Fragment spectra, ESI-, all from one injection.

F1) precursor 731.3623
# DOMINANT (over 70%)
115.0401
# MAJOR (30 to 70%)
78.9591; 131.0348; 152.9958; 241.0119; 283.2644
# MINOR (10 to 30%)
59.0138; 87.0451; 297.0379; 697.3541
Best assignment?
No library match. Ranked ion formulas (unconfirmed): C32H60O16P-, score 0.82. If right, neutral C32H61O16P, [M-H]-. Assuming C32H60O16P-: peaks explained: 297.0379 C9H14O9P-, 283.2644 C18H35O2-, 241.0119 C6H10O8P-, 131.0348 C5H7O4-, 115.0401 C5H7O3-, 87.0451 C4H7O2-, 78.9591 O3P-, 59.0138 C2H3O2-. CE 27.5.

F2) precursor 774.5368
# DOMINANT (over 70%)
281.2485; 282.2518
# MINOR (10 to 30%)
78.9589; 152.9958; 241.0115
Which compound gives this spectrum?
Ion formula probably C42H78O10P-. CE 27.5.

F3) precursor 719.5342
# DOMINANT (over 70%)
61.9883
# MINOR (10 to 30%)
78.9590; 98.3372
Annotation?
Ion formula probably C38H76N2O8P-. CE 27.5.
Fragment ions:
  78.9590 O3P-

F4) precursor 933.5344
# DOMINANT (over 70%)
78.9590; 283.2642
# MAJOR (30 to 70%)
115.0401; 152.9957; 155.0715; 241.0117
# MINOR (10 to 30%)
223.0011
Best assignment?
Ion formula probably C47H82O16P-. Likely class: Glycerophospholipids. CE 27.5.
Fragment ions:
  78.9590 O3P-
  115.0401 C5H7O3-
  155.0715 C8H11O3-
  223.0011 C6H8O7P-
  241.0117 C6H10O8P-
  283.2642 C18H35O2-

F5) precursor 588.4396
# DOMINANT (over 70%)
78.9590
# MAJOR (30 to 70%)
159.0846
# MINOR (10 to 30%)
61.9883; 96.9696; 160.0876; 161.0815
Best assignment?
Ion formula probably C32H63NO6P-. CE 27.5.
Fragment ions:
  78.9590 O3P-
  96.9696 H2O4P-

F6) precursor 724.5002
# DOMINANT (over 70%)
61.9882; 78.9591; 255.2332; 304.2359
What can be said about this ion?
Ion formula C41H72O8P-; adduct and structure open. Likely class: Glycerophospholipids. The selected precursor is its M+1 isotope peak. CE 27.5.

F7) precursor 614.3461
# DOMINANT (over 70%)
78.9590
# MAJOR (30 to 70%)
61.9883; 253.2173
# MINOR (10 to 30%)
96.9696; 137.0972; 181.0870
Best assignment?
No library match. Ranked ion formulas (unconfirmed): C31H53NO9P-, score 0.90. Assuming C31H53NO9P-: assigned ions: 253.2173 C16H29O2-, 181.0870 C10H13O3-, 137.0972 C9H13O-, 96.9696 H2O4P-, 78.9590 O3P-. CE 27.5.

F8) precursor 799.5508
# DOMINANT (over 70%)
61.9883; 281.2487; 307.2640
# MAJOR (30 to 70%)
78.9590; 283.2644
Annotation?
Ion formula probably C44H80O10P-. Likely class: Glycerophospholipids. CE 27.5.
Fragment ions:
  78.9590 O3P-
  281.2487 C18H33O2-
  283.2644 C18H35O2-
  307.2640 C20H35O2-

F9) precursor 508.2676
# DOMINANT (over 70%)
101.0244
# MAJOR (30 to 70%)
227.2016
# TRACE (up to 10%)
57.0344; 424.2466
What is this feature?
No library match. Ranked ion formulas (unconfirmed): C23H43NO9P-, score 0.80. If right, neutral C23H44NO9P, [M-H]-. Assuming C23H43NO9P-: assigned ions: 424.2466 C19H39NO7P-, 227.2016 C14H27O2-, 101.0244 C4H5O3-. CE 27.5.

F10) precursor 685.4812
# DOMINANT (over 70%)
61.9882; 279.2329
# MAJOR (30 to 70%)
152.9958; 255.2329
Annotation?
Ion formula probably C38H70O8P-. Likely class: Glycerophospholipids. CE 27.5.
Fragment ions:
  279.2329 C18H31O2-

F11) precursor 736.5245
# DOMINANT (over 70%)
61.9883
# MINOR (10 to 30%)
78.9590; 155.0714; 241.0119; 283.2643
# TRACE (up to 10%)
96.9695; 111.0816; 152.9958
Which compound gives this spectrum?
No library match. No confident formula. CE 27.5.

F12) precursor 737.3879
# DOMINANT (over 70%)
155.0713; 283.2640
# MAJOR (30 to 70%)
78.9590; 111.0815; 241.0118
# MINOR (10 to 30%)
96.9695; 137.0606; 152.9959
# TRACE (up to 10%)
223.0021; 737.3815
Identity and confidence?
Ion formula probably C35H62O14P-. Likely class: Glycerophospholipids. CE 27.5.
Fragment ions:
  78.9590 O3P-
  96.9695 H2O4P-
  111.0815 C7H11O-
  137.0606 C8H9O2-
  155.0713 C8H11O3-
  223.0021 C6H8O7P-
  241.0118 C6H10O8P-
  283.2640 C18H35O2-
  737.3815 C35H62O14P- precursor

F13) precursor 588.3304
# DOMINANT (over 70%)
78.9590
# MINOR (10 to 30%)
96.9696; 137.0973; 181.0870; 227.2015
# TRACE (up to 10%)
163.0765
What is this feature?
A weak lead: PE 24:3;O, C29H52NO9P, [M-H]-. CE 27.5.
Fragment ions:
  78.9590 O3P-
  96.9696 H2O4P-
  137.0973 C9H13O-
  163.0765 C10H11O2-
  181.0870 C10H13O3-
  227.2015 C14H27O2-

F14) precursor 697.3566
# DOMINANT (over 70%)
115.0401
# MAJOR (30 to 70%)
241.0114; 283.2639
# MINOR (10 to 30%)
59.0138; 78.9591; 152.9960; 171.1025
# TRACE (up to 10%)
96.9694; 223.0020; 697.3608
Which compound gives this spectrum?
A weak lead: PI 23:1;O, C32H59O14P, [M-H]-. CE 27.5.
Fragment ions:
  59.0138 C2H3O2-
  78.9591 O3P-
  96.9694 H2O4P-
  115.0401 C5H7O3-
  171.1025 C9H15O3-
  223.0020 C6H8O7P-
  241.0114 C6H10O8P-
  283.2639 C18H35O2-
  697.3608 C32H58O14P- precursor

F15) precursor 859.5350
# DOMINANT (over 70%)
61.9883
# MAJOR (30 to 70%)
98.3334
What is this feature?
Ion formula probably C45H80O13P-. A better scan would help confirm this. Some main peaks are unassigned, so the spectrum may be mixed. CE 27.5.
